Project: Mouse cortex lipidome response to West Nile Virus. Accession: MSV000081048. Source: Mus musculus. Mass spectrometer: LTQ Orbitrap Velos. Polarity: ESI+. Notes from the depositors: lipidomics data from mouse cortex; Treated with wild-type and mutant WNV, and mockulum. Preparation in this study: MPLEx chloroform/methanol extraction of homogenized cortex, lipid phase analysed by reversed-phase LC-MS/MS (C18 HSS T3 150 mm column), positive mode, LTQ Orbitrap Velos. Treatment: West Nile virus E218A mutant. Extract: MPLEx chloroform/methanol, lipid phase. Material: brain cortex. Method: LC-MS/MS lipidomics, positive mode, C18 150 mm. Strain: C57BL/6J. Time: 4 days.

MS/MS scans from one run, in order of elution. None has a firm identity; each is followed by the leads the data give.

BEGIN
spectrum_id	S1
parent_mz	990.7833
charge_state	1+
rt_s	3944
532.5525  32
550.5285  79
611.6154  70
630.5542  999 [C41H74O4+•]
631.6591  165
972.7803  341 [C59H107NO7P+ (H2O lost)]
973.9320  157
END
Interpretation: Tentative composition C59H109NO8P+.

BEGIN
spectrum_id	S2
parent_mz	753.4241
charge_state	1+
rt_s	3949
91.0542  611 [C7H7+]
93.0699  377 [C7H9+]
95.0853  999 [C7H11+]
97.1007  324 [C7H13+]
107.0858  461 [C8H11+]
109.1009  756 [C8H13+]
119.0849  609 [C9H11+]
120.9654  346
121.1009  433 [C9H13+]
133.1005  400 [C10H13+]
340.0052  375 [C13H8O11+•]
469.3313  415
470.3390  446
570.5177  490
END
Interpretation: Tentative composition C36H65O16+.
Possible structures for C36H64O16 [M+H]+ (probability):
- 39% Emmyguyacin A, CCCCCC(CCCCCCCCCCCCCCCC(=O)OC1C(O)C(CO)OC(OC2OC(CO)C(O)C(O)C2O)C1O)OC(=O)C(=O)O
- 61% something else

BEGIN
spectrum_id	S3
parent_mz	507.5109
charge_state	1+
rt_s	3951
95.0854  164 [C7H11+]
97.1010  146 [C7H13+]
109.1010  133 [C8H13+]
111.1167  89 [C8H15+]
123.1166  89 [C9H15+]
125.0958  39 [C8H13O+]
135.1165  45 [C10H15+]
137.1322  46 [C10H17+]
139.1114  49 [C9H15O+]
149.1321  47 [C11H17+]
153.1271  42 [C10H17O+]
167.1427  39 [C11H19O+]
453.4658  499 [C30H61O2+ (C4H6 lost)]
507.5123  999 [C34H67O2+ (precursor)]
END
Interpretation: Tentative composition C34H67O2+.

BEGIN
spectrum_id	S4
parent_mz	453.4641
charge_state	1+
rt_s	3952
95.0854  598 [C7H11+]
97.1011  755 [C7H13+]
103.0752  999 [C5H11O2+]
107.0854  352 [C8H11+]
109.1010  430 [C8H13+]
117.0908  424 [C6H13O2+]
121.1010  540 [C9H13+]
125.0958  420 [C8H13O+]
135.1166  631 [C10H15+]
139.1114  483 [C9H15O+]
149.1322  544 [C11H17+]
153.1271  326 [C10H17O+]
163.1478  380 [C12H19+]
453.4658  316 [C30H61O2+ (precursor)]
END
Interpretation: [M+H]+ of C30H60O2; a weak lead is methyl nonacosanoate, CCCCCCCCCCCCCCCCCCCCCCCCCCCCC(=O)OC or something close to it. Likely class: Fatty Acyls.
Possible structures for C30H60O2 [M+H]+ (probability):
- 37% methyl nonacosanoate, CCCCCCCCCCCCCCCCCCCCCCCCCCCCC(=O)OC
- 6% ethyl octacosanoate, CCCCCCCCCCCCCCCCCCCCCCCCCCCC(=O)OCC
- 4% Octyl docosanoate, CCCCCCCCCCCCCCCCCCCCCC(=O)OCCCCCCCC
- 53% something else

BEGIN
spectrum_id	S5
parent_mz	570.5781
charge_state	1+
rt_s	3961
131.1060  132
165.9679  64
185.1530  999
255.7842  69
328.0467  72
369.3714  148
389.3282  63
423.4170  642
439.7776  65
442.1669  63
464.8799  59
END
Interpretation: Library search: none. Ranked ion formulas (unconfirmed): C36H76NO3+ 0.50. The first would be C36H75NO3 as [M+H]+. Under C36H76NO3+: fragment formulas: 369.3714 C24H49O2+, 185.1530 C11H21O2+, 131.1060 C7H15O2+.

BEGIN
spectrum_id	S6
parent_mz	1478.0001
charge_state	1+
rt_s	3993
95.0855  65 [C7H11+]
123.1158  48 [C9H15+]
256.9586  112 [C3H8NaO8P2+]
274.9685  999 [C3H10NaO9P2+]
275.9719  93
276.9707  54
578.5198  89
600.5008  46
601.5156  126
602.5206  122
604.5323  69
627.5264  51
1157.5656  75
1298.1185  110
END
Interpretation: Tentatively the lipid CL 72:5 (C81H148O17P2, [M+Na]+). This scan alone may not settle the call.

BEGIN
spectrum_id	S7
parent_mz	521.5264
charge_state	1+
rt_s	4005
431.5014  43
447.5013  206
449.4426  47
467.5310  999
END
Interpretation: Likely inorganic or metal-containing ion. This scan alone may not settle the call.

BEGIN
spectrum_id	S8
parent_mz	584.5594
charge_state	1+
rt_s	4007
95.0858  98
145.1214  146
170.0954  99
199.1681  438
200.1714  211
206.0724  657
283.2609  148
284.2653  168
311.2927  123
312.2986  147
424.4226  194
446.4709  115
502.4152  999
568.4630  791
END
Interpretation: Tentative composition C36H74NO4+. Much of the strong signal is not assigned to this ion.
